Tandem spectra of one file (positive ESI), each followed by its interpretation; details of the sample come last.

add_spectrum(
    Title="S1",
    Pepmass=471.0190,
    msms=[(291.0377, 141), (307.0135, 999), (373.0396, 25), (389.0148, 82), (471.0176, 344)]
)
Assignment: Formula candidates: C18H15O13S+ 0.43. RT = 0.4 min

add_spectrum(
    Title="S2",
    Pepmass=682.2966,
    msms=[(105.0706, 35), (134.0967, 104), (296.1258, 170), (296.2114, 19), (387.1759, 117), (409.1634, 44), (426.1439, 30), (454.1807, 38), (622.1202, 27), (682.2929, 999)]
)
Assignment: Low-mass fragments fit 134.0967 C9H12N+, 105.0706 C8H9+. RT = 0.6 min

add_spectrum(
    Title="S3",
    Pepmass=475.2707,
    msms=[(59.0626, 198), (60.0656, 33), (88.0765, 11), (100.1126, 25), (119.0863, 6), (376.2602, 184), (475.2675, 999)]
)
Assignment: Low-mass fragments fit 100.1126 C6H14N+, 88.0765 C4H10NO+. RT = 0.6 min

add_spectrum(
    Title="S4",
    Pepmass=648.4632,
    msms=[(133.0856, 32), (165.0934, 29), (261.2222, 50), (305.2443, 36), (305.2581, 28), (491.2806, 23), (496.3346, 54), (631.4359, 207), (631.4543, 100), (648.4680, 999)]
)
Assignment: Ion formula C34H66NO10+; adduct and structure open. A better scan would help confirm this. RT = 1.7 min

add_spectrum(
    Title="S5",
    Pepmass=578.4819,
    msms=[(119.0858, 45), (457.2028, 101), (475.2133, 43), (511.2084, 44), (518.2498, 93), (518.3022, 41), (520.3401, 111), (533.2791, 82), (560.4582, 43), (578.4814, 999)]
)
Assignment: Low-mass fragments fit 119.0858 C9H11+. RT = 1.8 min

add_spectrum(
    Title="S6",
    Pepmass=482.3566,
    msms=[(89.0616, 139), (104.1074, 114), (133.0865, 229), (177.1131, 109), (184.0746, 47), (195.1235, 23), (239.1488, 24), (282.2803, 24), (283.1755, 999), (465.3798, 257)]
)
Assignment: Best ion formula, uncertain: C24H53NO6P+. RT = 2.1 min

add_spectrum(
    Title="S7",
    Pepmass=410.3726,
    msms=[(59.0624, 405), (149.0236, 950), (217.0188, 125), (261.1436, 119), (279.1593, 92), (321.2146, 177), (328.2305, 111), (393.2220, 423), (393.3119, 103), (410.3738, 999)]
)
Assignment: Unassigned. RT = 2.5 min

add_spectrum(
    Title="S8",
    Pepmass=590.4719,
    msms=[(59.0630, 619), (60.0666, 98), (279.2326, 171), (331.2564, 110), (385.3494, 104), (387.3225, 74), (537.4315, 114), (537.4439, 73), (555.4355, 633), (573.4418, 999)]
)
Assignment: Best ion formula, uncertain: C36H64NO5+. A better scan would help confirm this. RT = 2.6 min

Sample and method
Sample origin: Homo sapiens
Run details: material: fasted plasma; clinical group: bipolar disorder (type I); method: positive mode QTOF
Title: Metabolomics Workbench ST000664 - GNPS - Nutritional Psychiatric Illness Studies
